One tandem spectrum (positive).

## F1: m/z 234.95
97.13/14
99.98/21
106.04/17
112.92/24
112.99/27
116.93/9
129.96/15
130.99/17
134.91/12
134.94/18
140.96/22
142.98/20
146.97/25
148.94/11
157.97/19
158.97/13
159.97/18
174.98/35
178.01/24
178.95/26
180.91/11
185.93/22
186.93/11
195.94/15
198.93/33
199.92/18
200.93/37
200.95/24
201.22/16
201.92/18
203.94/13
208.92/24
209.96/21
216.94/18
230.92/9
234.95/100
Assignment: Likely inorganic or metal-containing ion. (p = 0.65). RT 1.0 min.

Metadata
Organism listed for the study: Bryozoan and Tunicates
Instrument: maXis
Study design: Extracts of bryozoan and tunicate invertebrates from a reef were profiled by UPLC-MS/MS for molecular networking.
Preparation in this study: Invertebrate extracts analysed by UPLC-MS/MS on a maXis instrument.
Sample metadata: material: invertebrate extract (bryozoan or tunicate); method: UPLC-MS/MS, maXis
Dataset: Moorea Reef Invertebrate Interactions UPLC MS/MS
Keywords: SILAC, Yeast
